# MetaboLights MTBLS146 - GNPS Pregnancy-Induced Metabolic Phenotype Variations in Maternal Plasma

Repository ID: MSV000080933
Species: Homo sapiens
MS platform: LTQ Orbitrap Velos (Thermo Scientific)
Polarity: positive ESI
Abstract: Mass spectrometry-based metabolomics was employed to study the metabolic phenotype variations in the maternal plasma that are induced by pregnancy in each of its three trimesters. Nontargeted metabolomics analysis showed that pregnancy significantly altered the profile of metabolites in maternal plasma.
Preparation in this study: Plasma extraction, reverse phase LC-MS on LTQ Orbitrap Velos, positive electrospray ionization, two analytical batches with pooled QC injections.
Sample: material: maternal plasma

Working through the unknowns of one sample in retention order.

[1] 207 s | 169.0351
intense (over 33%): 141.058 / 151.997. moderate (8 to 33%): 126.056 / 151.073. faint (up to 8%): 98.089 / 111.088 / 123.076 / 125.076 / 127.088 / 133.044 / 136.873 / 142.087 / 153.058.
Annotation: Composition C5H5N4O3+; not identified further. A better scan would help confirm this. Much of the strong signal is not assigned to this ion.

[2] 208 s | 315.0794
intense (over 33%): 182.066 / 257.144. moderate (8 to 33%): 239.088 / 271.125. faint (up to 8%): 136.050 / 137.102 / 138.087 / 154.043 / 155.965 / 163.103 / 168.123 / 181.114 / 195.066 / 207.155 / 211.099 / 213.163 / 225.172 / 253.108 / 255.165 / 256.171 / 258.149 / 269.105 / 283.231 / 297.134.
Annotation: Best ion formula, uncertain: C10H16N2NaO8+. A better scan would help confirm this. Much of the strong signal is not assigned to this ion.

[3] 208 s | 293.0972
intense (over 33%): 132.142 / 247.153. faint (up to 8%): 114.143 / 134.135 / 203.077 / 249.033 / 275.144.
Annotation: Best ion formula, uncertain: C10H17N2O8+. This ion alone may not settle the call. Much of the strong signal is not assigned to this ion.

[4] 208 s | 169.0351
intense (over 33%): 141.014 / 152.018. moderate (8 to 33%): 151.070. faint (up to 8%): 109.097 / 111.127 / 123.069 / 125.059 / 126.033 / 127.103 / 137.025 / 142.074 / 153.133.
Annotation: Composition C5H5N4O3+; not identified further. A better scan would help confirm this. Much of the strong signal is not assigned to this ion.

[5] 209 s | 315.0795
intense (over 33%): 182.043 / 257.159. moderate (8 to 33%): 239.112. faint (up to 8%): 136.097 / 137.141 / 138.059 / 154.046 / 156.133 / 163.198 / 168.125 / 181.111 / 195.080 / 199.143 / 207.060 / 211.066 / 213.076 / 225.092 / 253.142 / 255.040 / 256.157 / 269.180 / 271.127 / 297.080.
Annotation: Best ion formula, uncertain: C10H16N2NaO8+. A better scan would help confirm this. Much of the strong signal is not assigned to this ion.

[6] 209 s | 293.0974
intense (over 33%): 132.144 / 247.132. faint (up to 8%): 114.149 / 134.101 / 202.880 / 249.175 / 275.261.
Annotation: Best ion formula, uncertain: C10H17N2O8+. This ion alone may not settle the call. Much of the strong signal is not assigned to this ion.

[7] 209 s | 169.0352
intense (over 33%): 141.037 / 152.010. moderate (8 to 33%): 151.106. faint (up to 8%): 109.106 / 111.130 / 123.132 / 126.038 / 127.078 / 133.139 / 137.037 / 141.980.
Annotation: Composition C5H5N4O3+; not identified further. A better scan would help confirm this.

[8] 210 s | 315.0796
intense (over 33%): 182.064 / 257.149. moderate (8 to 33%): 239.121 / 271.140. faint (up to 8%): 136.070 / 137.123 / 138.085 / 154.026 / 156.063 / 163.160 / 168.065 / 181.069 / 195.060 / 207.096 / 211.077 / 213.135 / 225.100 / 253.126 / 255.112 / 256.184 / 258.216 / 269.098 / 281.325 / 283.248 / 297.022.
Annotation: Best ion formula, uncertain: C10H16N2NaO8+. A better scan would help confirm this. Much of the strong signal is not assigned to this ion.

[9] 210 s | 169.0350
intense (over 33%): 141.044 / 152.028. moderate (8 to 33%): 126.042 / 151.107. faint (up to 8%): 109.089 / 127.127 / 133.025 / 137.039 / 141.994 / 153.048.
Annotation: Best ion formula, uncertain: C5H5N4O3+. A better scan would help confirm this.

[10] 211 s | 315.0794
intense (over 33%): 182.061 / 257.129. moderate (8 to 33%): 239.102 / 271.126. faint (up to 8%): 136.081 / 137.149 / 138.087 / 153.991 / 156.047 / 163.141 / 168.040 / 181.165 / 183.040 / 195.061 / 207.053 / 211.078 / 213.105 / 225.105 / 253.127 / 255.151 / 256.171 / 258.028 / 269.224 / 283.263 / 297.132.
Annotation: Best ion formula, uncertain: C10H16N2NaO8+. A better scan would help confirm this. Much of the strong signal is not assigned to this ion.

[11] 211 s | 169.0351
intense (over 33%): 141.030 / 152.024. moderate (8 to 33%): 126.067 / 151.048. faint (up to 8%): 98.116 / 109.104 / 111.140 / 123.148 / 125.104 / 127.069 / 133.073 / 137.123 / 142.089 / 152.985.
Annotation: Best ion formula, uncertain: C5H5N4O3+. A better scan would help confirm this.

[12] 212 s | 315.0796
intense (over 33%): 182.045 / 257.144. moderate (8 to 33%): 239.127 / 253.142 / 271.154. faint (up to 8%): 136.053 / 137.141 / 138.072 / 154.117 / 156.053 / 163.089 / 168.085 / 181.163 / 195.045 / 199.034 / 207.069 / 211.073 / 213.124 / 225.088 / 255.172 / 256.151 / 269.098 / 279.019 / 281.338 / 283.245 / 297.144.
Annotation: Best ion formula, uncertain: C10H16N2NaO8+. A better scan would help confirm this. Much of the strong signal is not assigned to this ion.

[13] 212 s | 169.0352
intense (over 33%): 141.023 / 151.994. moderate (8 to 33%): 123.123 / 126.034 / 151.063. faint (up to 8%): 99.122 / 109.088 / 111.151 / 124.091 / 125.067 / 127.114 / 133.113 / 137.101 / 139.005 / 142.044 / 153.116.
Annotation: Composition C5H5N4O3+; not identified further. A better scan would help confirm this. Much of the strong signal is not assigned to this ion.

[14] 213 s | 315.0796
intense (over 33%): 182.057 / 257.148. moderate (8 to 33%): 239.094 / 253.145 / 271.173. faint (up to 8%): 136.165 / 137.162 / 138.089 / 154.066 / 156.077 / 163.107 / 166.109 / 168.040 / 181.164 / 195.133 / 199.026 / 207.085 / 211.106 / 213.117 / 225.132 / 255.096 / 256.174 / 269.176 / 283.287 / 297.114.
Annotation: Best ion formula, uncertain: C10H16N2NaO8+. A better scan would help confirm this. Much of the strong signal is not assigned to this ion.

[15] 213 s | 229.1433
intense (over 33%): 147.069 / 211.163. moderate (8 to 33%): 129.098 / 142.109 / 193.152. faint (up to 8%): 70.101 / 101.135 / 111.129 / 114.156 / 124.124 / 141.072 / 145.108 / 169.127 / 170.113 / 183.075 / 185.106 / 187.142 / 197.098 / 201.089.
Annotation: Best ion formula, uncertain: C12H21O4+. A better scan would help confirm this. Much of the strong signal is not assigned to this ion.

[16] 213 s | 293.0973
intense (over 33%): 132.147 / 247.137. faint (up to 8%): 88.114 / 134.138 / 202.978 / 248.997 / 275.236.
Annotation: Best ion formula, uncertain: C10H17N2O8+. This ion alone may not settle the call. Much of the strong signal is not assigned to this ion.
